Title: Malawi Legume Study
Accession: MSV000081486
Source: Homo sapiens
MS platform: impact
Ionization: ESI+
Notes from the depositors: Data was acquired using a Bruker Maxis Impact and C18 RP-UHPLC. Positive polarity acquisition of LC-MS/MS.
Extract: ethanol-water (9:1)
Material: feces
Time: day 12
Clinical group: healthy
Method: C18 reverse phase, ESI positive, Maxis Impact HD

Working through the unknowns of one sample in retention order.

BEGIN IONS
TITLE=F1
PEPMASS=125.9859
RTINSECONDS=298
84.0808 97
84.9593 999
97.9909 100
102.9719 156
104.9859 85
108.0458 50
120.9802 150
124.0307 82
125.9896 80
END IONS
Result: Reads as calcium adduct ion (CaC3H4NO2+). (p = 0.65)

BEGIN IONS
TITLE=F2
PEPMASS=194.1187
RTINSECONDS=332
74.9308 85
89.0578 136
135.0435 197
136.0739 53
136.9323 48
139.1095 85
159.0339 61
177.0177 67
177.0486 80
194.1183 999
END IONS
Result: Best ion formula, uncertain: C11H16NO2+. This scan alone may not settle the call.

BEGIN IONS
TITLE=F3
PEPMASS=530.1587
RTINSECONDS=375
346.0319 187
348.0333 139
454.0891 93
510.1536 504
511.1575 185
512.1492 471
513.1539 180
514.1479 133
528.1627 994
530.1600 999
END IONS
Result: Losses from the precursor: H2O to 512.1492, HF to 510.1536.

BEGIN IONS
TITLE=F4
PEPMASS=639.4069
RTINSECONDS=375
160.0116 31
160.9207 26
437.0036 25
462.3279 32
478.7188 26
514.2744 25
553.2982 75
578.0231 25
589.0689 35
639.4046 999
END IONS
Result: [M+Na]+ of C33H60O10; best candidate, uncertain: Nonoxynol-9, CCCCCCCCCc1ccc(OCCOCCOCCOCCOCCOCCOCCOCCOCCO)cc1.

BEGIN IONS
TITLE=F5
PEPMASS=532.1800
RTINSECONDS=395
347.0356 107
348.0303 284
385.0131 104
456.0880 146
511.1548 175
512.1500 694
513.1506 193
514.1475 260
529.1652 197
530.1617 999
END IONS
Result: No confident match or formula.

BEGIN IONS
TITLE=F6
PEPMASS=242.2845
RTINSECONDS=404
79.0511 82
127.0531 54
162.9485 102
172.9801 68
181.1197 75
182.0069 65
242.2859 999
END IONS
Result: Best ion formula, uncertain: C16H36N+.

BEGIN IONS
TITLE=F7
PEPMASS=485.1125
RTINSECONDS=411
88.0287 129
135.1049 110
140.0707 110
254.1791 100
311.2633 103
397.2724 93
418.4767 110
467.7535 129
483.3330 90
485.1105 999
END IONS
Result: Best ion formula, uncertain: C23H21F3N2NaO3S+. This ion alone may not settle the call.

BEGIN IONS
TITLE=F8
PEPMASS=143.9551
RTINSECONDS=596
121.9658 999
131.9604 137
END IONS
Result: Reads as inorganic or metal-containing ion. (p = 0.80)

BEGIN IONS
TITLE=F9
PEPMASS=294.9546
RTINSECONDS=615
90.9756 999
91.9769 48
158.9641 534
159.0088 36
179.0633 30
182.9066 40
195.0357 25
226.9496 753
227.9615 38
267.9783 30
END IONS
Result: Reads as inorganic or metal-containing ion. (p = 0.80)

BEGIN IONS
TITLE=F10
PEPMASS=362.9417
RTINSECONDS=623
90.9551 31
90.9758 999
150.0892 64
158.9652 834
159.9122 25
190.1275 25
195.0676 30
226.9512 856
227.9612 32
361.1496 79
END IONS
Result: Reads as inorganic or metal-containing ion. (p = 0.80)

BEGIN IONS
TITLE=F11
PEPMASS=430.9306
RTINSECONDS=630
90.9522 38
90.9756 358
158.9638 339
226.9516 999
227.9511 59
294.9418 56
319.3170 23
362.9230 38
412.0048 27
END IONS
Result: Reads as inorganic or metal-containing ion. (p = 0.80)
